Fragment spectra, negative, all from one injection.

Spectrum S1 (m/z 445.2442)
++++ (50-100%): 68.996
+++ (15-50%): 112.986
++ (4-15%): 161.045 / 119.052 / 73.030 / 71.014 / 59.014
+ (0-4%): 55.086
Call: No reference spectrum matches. No confident formula. Low-mass fragments fit 161.045 C6H9O5-, 71.014 C3H3O2-, 59.014 C2H3O2-. Elutes at 425 s. CE 60.

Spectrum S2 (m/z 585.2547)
++++ (50-100%): 123.045 [C7H7O2-] / 108.022 [C6H4O2-•]
+++ (15-50%): 153.056 [C8H9O3-] / 153.020 [C7H5O4-] / 152.012 [C7H4O4-•] / 109.030 [C6H5O2-] / 59.014 [C2H3O2-]
++ (4-15%): 567.209 / 357.083 [C15H17O10-] / 315.072 [C13H15O9-] / 227.129 [C12H19O4-] / 165.056 [C9H9O3-] / 83.014 [C4H3O2-] / 73.030 [C3H5O2-]
Call: Best ion formula, uncertain: C28H41O13-. The spectrum may be mixed. Elutes at 416 s. CE 60.

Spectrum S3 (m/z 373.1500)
++++ (50-100%): 165.092 [C10H13O2-]
+++ (15-50%): 59.014 [C2H3O2-]
++ (4-15%): 323.181 / 301.715 / 172.015
Call: C17H25O9-; most likely C16H24O7 as [M+HCOO]-. No structure assigned. Elutes at 429 s. CE 60.
Candidates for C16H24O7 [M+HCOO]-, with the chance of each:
- Perilloside B, C=C(C)C1CC=C(C(=O)OC2OC(CO)C(O)C(O)C2O)CC1: 0.27
- Xylaroside B, CCCc1cccc(OC2OC(CO)C(O)C(O)C2O)c1CO: 0.09
- something else: 0.64

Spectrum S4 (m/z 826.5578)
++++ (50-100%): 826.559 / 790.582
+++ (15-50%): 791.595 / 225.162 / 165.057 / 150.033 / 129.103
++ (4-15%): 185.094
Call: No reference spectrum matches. No confident formula. Mass differences fit HCl to 790.582. Low-mass fragments fit 129.103 C6H13N2O-. Elutes at 407 s. CE 60.

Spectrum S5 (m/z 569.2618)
++++ (50-100%): 59.014 [C2H3O2-]
+++ (15-50%): 523.349 / 361.297 / 227.129 [C12H19O4-] / 119.050 [C8H7O-] / 101.025 [C4H5O3-] / 73.030 [C3H5O2-] / 71.014 [C3H3O2-]
++ (4-15%): 281.104 [C14H17O6-] / 225.150 [C13H21O3-] / 119.036 [C4H7O4-] / 113.024 [C5H5O3-] / 89.025 [C3H5O3-] / 85.030 [C4H5O2-]
Call: C28H41O12-; most likely C28H42O12 as [M-H]-. No structure assigned. Elutes at 422 s. CE 60.

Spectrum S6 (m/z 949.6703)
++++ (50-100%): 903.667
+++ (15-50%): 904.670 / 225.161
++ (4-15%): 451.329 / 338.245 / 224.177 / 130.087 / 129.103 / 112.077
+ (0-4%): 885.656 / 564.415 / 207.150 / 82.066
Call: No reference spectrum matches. No confident formula. Mass differences fit CH2O2 to 903.667. Low-mass fragments fit 130.087 C6H12NO2-, 129.103 C6H13N2O-, 112.077 C6H10NO-. Elutes at 419 s. CE 60.

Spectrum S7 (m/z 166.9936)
++++ (50-100%): 68.996 [CF3- (loss of C2HF3O)]
+++ (15-50%): 112.986 / 73.007
++ (4-15%): 58.992
+ (0-4%): 108.022 / 60.987
Call: [M-H]- of C3H2F6O, probably Hexafluoro-2-propanol, OC(C(F)(F)F)C(F)(F)F. Elutes at 420 s. CE 60.
Candidates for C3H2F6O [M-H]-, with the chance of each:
- Hexafluoro-2-propanol, OC(C(F)(F)F)C(F)(F)F: 0.72
- something else: 0.28

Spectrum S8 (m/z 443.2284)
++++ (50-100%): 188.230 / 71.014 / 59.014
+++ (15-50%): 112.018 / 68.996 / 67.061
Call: Best ion formula, uncertain: C22H35O9-. A better scan would help confirm this. Much of the strong signal is not assigned to this ion. Elutes at 414 s. CE 60.

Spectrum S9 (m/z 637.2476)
++++ (50-100%): 249.111 [C12H18NaO4-] / 227.130 [C12H19O4-] / 112.986 [C2H2NaO4-] / 68.996 [CH2NaO2-] / 59.014 [C2H3O2-]
+++ (15-50%): 309.131 / 189.091 [C10H14NaO2-] / 119.051 [C8H7O-] / 71.014 [C3H3O2-]
++ (4-15%): 431.940 / 228.168 / 124.912 / 113.025 [C5H5O3-] / 73.029 [C3H5O2-]
Call: Best ion formula, uncertain: C29H42NaO14-. Another ion of the same compound would help confirm this. Elutes at 425 s. CE 60.

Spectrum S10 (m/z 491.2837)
++++ (50-100%): 68.996 [CH2NaO2-]
+++ (15-50%): 112.986 [C2H2NaO4-]
Call: Best ion formula, uncertain: C22H44NaO10-. Another ion of the same compound would help confirm this. Elutes at 407 s. CE 60.

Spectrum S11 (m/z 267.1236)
++++ (50-100%): 59.014 [C2H3O2-]
+++ (15-50%): 100.934
++ (4-15%): 223.134 [C13H19O3- (loss of CO2)] / 207.103 [C12H15O3- (loss of C2H4O2)] / 130.944 / 115.921 / 57.035 [C3H5O-]
+ (0-4%): 161.134 / 78.959 / 71.050
Call: Best ion formula, uncertain: C14H19O5-. Elutes at 424 s. CE 60.

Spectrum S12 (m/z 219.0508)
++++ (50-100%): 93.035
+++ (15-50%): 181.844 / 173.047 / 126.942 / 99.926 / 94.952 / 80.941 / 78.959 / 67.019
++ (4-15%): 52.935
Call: Ion formula C8H11O7-; adduct and structure open. A better scan would help confirm this. Elutes at 413 s. CE 60.

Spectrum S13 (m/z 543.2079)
++++ (50-100%): 163.077 [C10H11O2-] / 57.035 [C3H5O-]
+++ (15-50%): 96.970 / 78.959 / 59.014 [C2H3O2-]
++ (4-15%): 400.835 / 396.681 / 394.769 / 240.080 / 217.880 / 139.040 [C7H7O3-] / 68.996 [CH2NaO2-]
+ (0-4%): 139.092 / 71.014
Call: Best ion formula, uncertain: C23H36NaO13-. Another ion of the same compound would help confirm this. Elutes at 429 s. CE 60.

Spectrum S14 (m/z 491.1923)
++++ (50-100%): 179.072 [C10H11O3-] / 146.038 [C9H6O2-•] / 68.996
+++ (15-50%): 313.129 [C15H21O7- (loss of C10H10O3)] / 167.072 [C9H11O3-] / 164.048 [C9H8O3-•] / 161.061 [C10H9O2-] / 149.061 [C9H9O2-] / 147.045 [C9H7O2-] / 134.038 [C8H6O2-•] / 112.986 / 59.014 [C2H3O2-]
++ (4-15%): 445.206 / 71.014 [C3H3O2-]
Call: Ion formula C25H31O10-; adduct and structure open. Likely class: Lignan glycosides. The spectrum may be mixed. Elutes at 424 s. CE 60.

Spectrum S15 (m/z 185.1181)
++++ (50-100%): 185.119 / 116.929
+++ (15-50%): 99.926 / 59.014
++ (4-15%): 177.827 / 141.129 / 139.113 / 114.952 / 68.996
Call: Best ion formula, uncertain: C10H17O3-. The call may need more than this one scan. Elutes at 407 s. CE 60.

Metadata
Acquired on: Thermo Q Exactive Orbitrap
Preparation in this study: Freeze-dried leaf powder extracted with cold 80% ethanol, sonicated, dried and reconstituted in 50% methanol; UHPLC BEH C18 with water/methanol 0.1% formic acid gradient, Q Exactive Orbitrap, positive and negative modes.
Method: negative mode
Run type: pooled QC
Sample metadata: material: Plant; chromatography: Reversed phase; ACQUITY UPLC BEH C18 (100 x 2.1mm,1.7um)
Study: Untargeted metabolomics of Quercus ilex seedlings under drought and Phytophthora cinnamomi inoculation stresses
